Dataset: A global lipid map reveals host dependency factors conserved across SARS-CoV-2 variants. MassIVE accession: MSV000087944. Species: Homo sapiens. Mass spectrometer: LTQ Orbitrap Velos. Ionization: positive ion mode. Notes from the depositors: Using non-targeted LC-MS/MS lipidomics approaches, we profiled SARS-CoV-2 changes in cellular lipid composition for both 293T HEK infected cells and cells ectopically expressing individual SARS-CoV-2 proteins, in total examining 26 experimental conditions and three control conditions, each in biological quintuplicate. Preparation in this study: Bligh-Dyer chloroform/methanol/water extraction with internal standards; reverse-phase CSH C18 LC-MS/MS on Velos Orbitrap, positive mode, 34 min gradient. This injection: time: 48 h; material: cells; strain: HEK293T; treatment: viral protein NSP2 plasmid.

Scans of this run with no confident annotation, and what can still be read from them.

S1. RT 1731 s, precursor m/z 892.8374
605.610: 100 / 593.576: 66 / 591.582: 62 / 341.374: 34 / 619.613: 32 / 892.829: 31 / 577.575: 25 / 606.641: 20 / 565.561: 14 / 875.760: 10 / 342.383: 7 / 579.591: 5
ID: Ion formula C56H110NO6+; adduct and structure open. This scan alone may not settle the call.

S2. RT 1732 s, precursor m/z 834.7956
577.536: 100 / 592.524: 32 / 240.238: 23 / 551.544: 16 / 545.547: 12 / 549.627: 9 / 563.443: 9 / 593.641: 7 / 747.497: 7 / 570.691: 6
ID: Ion formula probably C53H104NO5+. Some main peaks are unassigned, so the spectrum may be mixed.

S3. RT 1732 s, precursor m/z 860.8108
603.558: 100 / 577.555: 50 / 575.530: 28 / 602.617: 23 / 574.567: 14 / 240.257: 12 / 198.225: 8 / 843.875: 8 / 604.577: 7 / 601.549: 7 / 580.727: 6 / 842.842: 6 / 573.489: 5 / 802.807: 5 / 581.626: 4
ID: Ion formula probably C55H106NO5+. This scan alone may not settle the call.

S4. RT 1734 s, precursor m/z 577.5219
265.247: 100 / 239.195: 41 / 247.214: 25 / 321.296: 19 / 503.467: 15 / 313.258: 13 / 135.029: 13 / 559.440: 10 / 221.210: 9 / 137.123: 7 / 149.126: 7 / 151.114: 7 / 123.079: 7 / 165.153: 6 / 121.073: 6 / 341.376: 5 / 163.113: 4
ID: Ion formula probably C37H69O4+. This scan alone may not settle the call. Some main peaks are unassigned, so the spectrum may be mixed.

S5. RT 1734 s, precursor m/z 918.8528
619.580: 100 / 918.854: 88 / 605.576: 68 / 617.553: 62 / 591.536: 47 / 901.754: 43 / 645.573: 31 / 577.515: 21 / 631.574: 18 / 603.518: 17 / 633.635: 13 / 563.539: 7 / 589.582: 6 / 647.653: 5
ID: Ion formula C58H112NO6+; adduct and structure open.

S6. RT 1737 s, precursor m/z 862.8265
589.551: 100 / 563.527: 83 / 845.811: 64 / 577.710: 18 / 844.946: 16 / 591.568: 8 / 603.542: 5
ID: Ion formula probably C55H108NO5+.

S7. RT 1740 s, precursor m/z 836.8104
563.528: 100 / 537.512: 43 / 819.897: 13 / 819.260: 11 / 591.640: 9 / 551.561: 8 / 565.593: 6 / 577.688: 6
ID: Ion formula probably C53H106NO5+.

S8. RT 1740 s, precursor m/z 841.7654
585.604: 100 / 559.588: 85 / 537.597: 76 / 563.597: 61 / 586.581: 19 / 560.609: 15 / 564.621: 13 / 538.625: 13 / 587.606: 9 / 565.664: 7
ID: Ion formula C53H102NaO5+; adduct and structure open. Another ion of the same compound would help confirm this.
